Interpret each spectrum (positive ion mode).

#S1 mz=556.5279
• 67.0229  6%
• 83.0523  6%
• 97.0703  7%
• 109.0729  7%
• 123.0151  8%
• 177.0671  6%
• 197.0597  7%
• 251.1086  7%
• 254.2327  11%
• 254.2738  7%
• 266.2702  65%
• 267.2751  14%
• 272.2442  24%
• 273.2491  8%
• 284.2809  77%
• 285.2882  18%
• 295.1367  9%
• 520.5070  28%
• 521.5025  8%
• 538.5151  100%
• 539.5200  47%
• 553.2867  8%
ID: Mass differences fit H2O to 538.5151, 2 H2O to 520.5070. Formula: undetermined. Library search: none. RT = 8.1 min

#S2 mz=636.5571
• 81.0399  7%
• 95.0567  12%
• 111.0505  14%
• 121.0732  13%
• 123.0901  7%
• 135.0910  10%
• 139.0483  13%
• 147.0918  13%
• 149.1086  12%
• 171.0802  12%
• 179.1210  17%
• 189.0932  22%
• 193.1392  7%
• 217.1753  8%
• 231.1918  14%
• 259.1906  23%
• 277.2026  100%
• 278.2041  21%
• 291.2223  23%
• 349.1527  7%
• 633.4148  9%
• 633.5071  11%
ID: Small ions: 147.0918 C9H11N2+, 135.0910 C8H11N2+. Formula: undetermined. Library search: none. RT = 8.2 min

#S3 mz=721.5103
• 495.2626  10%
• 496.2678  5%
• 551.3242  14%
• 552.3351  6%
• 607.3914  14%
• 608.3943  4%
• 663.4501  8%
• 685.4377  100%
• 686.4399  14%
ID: Tentative composition C44H70N2O4P+. This ion alone may not settle the call. Much of the strong signal is not assigned to this ion. RT = 8.6 min

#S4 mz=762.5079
• 95.0558  7%
• 120.9391  36%
• 163.9860  100%
• 184.0525  18%
• 263.2232  6%
• 328.2596  6% (C20H35NNaO+)
• 439.2144  7%
• 457.2342  7%
• 575.5014  45%
• 576.5080  17%
• 577.5171  16%
• 578.5172  9%
• 599.5087  28%
• 600.5075  27%
• 621.4868  91%
• 622.4897  38%
• 623.4906  11%
• 639.5054  8%
• 719.4674  36%
• 720.4731  17%
• 760.5977  6%
• 762.5081  65% (precursor)
ID: Probably PE 36:4, C41H74NO8P, as [M+Na]+. This ion alone may not settle the call. RT = 9.4 min

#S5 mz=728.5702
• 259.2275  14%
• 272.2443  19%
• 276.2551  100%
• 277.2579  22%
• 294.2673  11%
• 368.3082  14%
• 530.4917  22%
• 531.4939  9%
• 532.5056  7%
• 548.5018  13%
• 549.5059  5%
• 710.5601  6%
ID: Tentative composition C41H78NO9+. This scan alone may not settle the call. RT = 7.1 min

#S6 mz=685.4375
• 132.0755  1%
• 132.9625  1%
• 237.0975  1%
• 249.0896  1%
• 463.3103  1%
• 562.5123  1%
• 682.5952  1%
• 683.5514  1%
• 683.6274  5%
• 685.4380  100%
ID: Tentative composition C42H63NaO4P+. This ion alone may not settle the call. RT = 8.4 min

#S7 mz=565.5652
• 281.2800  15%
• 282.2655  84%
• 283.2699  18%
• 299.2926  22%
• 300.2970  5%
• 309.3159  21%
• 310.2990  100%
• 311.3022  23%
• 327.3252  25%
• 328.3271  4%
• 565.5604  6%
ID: Ranked ion formulas (unconfirmed): C36H73N2O2+ 0.12. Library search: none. RT = 7.4 min

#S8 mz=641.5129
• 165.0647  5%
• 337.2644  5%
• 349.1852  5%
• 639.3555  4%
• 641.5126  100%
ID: Tentative composition C39H70NaO5+. This scan alone may not settle the call. RT = 8.9 min

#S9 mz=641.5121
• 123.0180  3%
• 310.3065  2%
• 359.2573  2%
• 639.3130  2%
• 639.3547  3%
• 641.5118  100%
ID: Tentative composition C39H70NaO5+. This scan alone may not settle the call. RT = 8.8 min

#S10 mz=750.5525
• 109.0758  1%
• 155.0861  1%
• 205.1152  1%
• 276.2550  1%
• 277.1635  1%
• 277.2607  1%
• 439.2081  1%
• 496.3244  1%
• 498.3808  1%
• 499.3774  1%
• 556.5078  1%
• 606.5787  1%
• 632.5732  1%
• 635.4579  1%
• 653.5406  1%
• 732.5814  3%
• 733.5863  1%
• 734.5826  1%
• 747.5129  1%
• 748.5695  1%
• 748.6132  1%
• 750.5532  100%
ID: Tentative composition C43H76NO9+. This scan alone may not settle the call. RT = 7.2 min

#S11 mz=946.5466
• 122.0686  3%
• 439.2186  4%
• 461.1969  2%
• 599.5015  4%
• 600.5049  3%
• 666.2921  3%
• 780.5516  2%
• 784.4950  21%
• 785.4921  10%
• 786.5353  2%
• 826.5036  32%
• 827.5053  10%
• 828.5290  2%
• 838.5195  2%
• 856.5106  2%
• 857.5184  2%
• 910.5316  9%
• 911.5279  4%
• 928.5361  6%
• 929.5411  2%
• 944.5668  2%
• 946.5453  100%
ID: Mass differences fit H2O to 928.5361, C6H10O5 to 784.4950. Formula: undetermined. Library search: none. RT = 7.3 min

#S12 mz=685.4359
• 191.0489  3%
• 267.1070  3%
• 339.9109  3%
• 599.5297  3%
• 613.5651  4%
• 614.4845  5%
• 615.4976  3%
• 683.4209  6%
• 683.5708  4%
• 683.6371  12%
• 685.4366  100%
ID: Tentative composition C42H63NaO4P+. This ion alone may not settle the call. RT = 8.3 min

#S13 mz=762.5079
• 120.9390  33%
• 163.9859  100%
• 184.0527  7%
• 226.9337  4%
• 263.2237  5%
• 439.2159  9%
• 575.4984  6% (C35H68NaO4+)
• 599.5036  39%
• 600.5055  19%
• 621.4850  76% (C39H66NaO4+)
• 622.4882  31%
• 623.4886  7%
• 719.4640  42% (C39H69NaO8P+)
• 720.4680  17%
• 762.5076  65% (precursor)
ID: Probably PE 36:4, C41H74NO8P, as [M+Na]+. This ion alone may not settle the call. RT = 9.3 min

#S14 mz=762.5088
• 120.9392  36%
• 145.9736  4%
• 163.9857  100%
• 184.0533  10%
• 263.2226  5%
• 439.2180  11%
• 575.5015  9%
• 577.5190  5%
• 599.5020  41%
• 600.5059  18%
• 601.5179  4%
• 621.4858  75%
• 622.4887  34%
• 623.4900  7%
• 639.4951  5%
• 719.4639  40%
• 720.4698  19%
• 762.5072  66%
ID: Ion formula C41H74NNaO8P+; adduct and structure open. This ion alone may not settle the call. RT = 9.3 min

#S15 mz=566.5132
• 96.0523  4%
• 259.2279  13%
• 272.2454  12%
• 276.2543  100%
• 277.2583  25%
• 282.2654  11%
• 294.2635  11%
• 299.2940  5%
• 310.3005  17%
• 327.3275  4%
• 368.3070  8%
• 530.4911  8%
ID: Ranked ion formulas (unconfirmed): C35H68NO4+ 0.26. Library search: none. RT = 7.6 min

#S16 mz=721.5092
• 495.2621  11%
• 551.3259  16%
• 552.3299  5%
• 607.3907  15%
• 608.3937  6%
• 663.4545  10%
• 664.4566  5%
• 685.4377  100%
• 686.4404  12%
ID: Tentative composition C44H70N2O4P+. This ion alone may not settle the call. Much of the strong signal is not assigned to this ion. RT = 8.5 min

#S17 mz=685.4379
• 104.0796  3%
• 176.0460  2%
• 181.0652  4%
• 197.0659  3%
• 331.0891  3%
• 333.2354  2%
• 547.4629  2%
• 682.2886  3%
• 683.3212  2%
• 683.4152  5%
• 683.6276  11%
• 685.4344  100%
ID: Tentative composition C42H63NaO4P+. This ion alone may not settle the call. RT = 8.3 min

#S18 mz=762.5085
• 120.9391  36%
• 163.9859  100%
• 184.0541  12%
• 263.2231  8% (C14H31O4+)
• 439.2156  7%
• 575.5014  17%
• 576.5034  9%
• 577.5159  8%
• 578.5179  4%
• 599.5043  44%
• 600.5050  20%
• 601.5073  4%
• 621.4861  82%
• 622.4883  32%
• 623.4933  7%
• 639.5073  5%
• 719.4631  33% (C39H69NaO8P+)
• 720.4690  14%
• 762.5074  68% (precursor)
ID: Probably PE 36:4, C41H74NO8P, as [M+Na]+. This ion alone may not settle the call. RT = 9.3 min

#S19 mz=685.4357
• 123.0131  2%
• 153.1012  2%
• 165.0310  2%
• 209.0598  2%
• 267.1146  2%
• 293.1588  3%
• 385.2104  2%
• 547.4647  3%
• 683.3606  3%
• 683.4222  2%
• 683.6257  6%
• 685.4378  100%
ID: Tentative composition C42H63NaO4P+. This ion alone may not settle the call. RT = 8.4 min

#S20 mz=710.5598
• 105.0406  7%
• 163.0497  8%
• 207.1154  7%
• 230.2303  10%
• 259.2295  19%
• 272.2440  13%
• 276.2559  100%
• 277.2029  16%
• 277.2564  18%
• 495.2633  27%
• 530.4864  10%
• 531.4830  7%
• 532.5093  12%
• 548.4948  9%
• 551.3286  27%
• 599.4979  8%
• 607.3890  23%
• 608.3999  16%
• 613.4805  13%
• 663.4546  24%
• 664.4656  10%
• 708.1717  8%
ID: Tentative composition C41H76NO8+. This scan alone may not settle the call. RT = 7.2 min

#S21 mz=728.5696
• 247.2275  5% (C14H31O3+)
• 259.2271  15% (C15H31O3+)
• 272.2454  18%
• 276.2547  100% (C15H34NO3+)
• 277.2567  20%
• 294.2680  8%
• 295.2701  4%
• 368.3070  11% (C26H40O+•)
• 530.4904  28%
• 531.4902  11% (C39H63+)
• 532.5010  7%
• 548.5004  15%
• 549.5056  9% (C39H65O+)
• 685.4366  5%
• 710.5579  8% (C41H76NO8+)
ID: C41H78NO9+; most likely C41H77NO9 as [M+H]+. No structure assigned. This scan alone may not settle the call. RT = 7.2 min

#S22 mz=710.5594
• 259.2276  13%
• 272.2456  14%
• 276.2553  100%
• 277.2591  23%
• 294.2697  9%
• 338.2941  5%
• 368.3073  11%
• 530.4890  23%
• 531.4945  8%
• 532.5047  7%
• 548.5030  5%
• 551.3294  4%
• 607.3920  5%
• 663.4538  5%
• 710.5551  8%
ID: Tentative composition C41H76NO8+. This scan alone may not settle the call. RT = 7.1 min

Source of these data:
Sample origin: Amanita porphyria
Instrument: impact HD
This injection: extract: methanol; material: mushroom fruiting body tissue; setting: wild collected, mushroom festival, rural
Project: Mount Pisgah Mushrooms 2019 Samples
Repository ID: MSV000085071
